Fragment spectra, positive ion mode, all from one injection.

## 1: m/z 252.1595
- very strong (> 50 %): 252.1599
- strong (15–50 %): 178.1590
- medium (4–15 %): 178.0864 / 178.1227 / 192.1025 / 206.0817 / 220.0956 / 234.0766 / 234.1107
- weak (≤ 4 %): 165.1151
Ion formula probably C14H22NO3+. (p = 0.82). RT 1.8 min.

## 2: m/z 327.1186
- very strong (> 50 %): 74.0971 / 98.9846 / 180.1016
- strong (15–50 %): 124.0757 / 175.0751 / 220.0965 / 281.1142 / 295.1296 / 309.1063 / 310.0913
Ion formula probably C14H19N2O7+. This ion alone may not settle the call. (p = 0.84). RT 1.8 min.

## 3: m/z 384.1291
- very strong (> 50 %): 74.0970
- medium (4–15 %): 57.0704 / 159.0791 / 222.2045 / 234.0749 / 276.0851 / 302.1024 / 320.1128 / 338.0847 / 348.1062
Ion formula probably C17H22NO9+. This scan alone may not settle the call. (p = 0.85). RT 1.8 min.

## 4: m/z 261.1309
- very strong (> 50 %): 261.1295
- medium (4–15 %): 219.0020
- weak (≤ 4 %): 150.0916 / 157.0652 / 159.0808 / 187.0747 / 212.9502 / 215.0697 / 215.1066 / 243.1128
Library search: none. Formula: undetermined. Small ions: 150.0916 C9H12NO+. RT 1.8 min.

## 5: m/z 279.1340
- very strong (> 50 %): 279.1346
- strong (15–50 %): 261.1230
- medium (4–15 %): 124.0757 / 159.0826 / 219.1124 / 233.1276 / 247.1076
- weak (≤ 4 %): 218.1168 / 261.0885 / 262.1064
Ion formula probably C14H19N2O4+. RT 1.8 min.

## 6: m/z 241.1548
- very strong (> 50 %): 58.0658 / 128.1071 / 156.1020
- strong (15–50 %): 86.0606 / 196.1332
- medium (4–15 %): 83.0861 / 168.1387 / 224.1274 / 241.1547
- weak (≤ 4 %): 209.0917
Likely formula C12H20N2O3 ([M+H]+, ion C12H21N2O3+). (p = 0.77). RT 1.8 min.

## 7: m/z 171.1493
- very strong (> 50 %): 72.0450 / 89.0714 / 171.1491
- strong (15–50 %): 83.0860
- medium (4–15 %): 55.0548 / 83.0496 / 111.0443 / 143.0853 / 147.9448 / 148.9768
Likely formula C9H18N2O ([M+H]+, ion C9H19N2O+). (p = 0.87). RT 1.8 min.
Ranked candidates for C9H18N2O [M+H]+: 0.14 3-Cyclohexyl-1,1-dimethylurea, CN(C)C(=O)NC1CCCCC1 | 0.86 not listed

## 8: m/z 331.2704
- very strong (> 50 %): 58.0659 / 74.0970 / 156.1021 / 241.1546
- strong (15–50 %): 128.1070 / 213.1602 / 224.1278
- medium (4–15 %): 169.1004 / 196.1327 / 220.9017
Ion formula probably C16H35N4O3+. This ion alone may not settle the call. (p = 0.69). RT 1.8 min.

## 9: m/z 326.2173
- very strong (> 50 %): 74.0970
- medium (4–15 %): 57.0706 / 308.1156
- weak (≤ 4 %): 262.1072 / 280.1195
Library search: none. Candidate ion formulas, none certain: C14H32NO7+ (score 0.30, explains 37%). Small ions: 74.0970 C4H12N+. RT 1.9 min.

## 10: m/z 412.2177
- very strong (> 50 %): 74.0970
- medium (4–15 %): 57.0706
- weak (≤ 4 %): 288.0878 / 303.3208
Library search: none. Candidate ion formulas, none certain: C17H34NO10+ (score 0.28, explains 45%). Small ions: 74.0970 C4H12N+. RT 1.9 min.

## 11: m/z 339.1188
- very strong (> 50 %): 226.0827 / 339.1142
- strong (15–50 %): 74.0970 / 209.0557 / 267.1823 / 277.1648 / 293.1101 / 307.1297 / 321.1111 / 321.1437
Ion formula C15H19N2O7+; adduct and structure open. This scan alone may not settle the call. RT 1.9 min.

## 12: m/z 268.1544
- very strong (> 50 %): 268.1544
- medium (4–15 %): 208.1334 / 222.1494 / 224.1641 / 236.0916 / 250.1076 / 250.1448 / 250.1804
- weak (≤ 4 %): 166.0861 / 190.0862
Ion formula C14H22NO4+; adduct and structure open. (p = 0.99). RT 1.9 min.

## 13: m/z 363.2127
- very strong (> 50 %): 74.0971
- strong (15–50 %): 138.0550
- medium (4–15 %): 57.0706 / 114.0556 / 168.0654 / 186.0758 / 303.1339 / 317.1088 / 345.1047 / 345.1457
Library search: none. Candidate ion formulas, none certain: C16H31N2O7+ (score 0.16, explains 39%). Small ions: 138.0550 C7H8NO2+, 74.0971 C4H12N+. RT 1.9 min.

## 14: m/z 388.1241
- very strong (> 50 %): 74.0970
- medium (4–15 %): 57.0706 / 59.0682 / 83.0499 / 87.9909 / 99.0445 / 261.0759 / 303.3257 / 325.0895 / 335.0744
Ion formula probably C16H22NO10+. This ion alone may not settle the call. (p = 0.83). RT 1.9 min.

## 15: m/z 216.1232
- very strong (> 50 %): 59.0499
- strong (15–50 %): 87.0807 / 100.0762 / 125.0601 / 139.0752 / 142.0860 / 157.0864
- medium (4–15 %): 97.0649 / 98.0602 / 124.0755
Likely formula C10H17NO4 ([M+H]+, ion C10H18NO4+). (p = 0.84). RT 2.0 min.

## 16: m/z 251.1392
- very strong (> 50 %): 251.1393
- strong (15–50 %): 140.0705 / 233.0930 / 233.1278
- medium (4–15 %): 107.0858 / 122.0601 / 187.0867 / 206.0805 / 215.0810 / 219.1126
Ion formula C13H19N2O3+; adduct and structure open. (p = 0.99). RT 2.0 min.

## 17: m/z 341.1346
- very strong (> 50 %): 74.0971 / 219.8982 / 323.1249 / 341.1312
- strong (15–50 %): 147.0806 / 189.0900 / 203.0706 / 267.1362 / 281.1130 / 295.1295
Ion formula probably C15H21N2O7+. (p = 0.57). RT 2.0 min.

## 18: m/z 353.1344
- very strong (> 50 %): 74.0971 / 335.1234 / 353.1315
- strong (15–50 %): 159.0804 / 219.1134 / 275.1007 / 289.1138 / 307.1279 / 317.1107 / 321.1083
Ion formula probably C16H21N2O7+. This ion alone may not settle the call. (p = 0.74). RT 2.0 min.

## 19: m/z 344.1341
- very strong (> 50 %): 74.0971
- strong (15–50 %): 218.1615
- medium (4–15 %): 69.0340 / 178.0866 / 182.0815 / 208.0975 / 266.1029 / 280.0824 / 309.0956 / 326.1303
Ion formula probably C15H22NO8+. This scan alone may not settle the call. (p = 0.88). RT 2.0 min.

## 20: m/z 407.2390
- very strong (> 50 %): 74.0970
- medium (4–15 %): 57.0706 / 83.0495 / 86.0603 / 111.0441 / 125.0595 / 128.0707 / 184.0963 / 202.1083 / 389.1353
Ion formula probably C18H35N2O8+. This ion alone may not settle the call. (p = 0.51). RT 2.0 min.

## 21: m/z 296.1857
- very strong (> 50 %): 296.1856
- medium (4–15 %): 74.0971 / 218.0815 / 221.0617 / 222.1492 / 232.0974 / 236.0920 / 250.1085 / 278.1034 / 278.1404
Likely formula C16H25NO4 ([M+H]+, ion C16H26NO4+). RT 2.0 min.

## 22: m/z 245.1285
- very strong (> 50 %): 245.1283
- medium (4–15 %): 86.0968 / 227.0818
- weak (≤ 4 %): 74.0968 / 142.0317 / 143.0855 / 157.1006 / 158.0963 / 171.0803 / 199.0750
Ion formula probably C14H17N2O2+. RT 2.0 min.

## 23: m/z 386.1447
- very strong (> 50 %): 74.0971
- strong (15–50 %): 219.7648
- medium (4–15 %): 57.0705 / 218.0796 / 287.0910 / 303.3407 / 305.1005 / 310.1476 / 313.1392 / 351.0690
Ion formula probably C17H24NO9+. This ion alone may not settle the call. (p = 0.85). RT 2.0 min.

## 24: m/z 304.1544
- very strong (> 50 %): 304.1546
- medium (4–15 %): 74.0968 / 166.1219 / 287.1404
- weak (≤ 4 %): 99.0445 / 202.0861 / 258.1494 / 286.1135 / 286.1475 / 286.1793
Likely formula C17H21NO4 ([M+H]+, ion C17H22NO4+). RT 2.0 min.

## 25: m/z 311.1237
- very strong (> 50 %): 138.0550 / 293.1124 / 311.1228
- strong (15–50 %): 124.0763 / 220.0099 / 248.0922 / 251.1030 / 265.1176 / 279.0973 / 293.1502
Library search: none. Formula: undetermined. Precursor loses CH4O to 279.0973, C2H4O2 to 251.1030. Small ions: 138.0550 C7H8NO2+, 124.0763 C7H10NO+. RT 2.0 min.

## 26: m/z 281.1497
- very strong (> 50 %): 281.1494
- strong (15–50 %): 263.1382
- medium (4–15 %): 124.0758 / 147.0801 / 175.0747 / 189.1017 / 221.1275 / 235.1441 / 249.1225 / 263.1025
Ion formula probably C14H21N2O4+. This scan alone may not settle the call. RT 2.1 min.

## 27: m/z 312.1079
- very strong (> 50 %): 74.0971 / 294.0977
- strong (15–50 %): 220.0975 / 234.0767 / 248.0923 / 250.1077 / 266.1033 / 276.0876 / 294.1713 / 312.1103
Likely formula C14H17NO7 ([M+H]+, ion C14H18NO7+). (p = 0.75). RT 2.1 min.

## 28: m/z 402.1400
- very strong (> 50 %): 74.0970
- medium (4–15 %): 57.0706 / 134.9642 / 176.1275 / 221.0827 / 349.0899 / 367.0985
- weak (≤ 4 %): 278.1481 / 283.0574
Ion formula probably C17H24NO10+. This ion alone may not settle the call. (p = 0.63). RT 2.1 min.

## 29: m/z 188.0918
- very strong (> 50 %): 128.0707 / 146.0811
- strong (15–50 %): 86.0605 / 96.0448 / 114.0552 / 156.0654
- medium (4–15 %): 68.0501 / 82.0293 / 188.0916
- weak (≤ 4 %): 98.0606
Likely formula C8H13NO4 ([M+H]+, ion C8H14NO4+). (p = 0.89). RT 2.1 min.
Ranked candidates for C8H13NO4 [M+H]+: 0.09 methyl (2S,4R)-1-acetyl-4-hydroxypyrrolidine-2-carboxylate, COC(=O)C1CC(O)CN1C(C)=O | 0.06 methyl (Z)-2-acetamido-4-methoxybut-2-enoate, COCC=C(NC(C)=O)C(=O)OC | 0.85 not listed

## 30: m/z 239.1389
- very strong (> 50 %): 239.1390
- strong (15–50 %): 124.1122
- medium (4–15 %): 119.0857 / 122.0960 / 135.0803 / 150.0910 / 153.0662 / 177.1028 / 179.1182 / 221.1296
Likely formula C12H18N2O3 ([M+H]+, ion C12H19N2O3+). (p = 0.75). RT 2.1 min.

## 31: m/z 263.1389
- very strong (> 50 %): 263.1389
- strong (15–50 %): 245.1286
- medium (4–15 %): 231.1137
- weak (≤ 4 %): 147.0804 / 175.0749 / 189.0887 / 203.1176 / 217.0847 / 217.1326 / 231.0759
Likely formula C14H18N2O3 ([M+H]+, ion C14H19N2O3+). (p = 0.80). RT 2.1 min.

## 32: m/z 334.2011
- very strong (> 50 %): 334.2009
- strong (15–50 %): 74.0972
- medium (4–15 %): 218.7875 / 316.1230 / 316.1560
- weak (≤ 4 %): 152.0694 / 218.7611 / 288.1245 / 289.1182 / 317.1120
Ion formula probably C19H28NO4+. This scan alone may not settle the call. RT 2.1 min.

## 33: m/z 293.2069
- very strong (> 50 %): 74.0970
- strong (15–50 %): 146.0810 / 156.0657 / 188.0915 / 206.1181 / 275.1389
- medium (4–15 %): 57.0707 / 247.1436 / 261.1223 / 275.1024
Ion formula probably C13H29N2O5+. This ion alone may not settle the call. (p = 0.63). RT 2.1 min.

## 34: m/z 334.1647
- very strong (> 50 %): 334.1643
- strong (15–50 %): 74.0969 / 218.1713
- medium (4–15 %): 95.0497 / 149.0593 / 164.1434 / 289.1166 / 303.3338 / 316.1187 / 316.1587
Ion formula probably C18H24NO5+. This scan alone may not settle the call. RT 2.1 min.

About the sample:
Source given for the study: environmental samples
Mass spectrometer: Q Exactive
Study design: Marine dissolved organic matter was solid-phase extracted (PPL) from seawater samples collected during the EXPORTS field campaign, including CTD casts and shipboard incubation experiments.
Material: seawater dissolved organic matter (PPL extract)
Method: LC-MS/MS positive mode, Q Exactive
Setting: CTD cast seawater
Dataset: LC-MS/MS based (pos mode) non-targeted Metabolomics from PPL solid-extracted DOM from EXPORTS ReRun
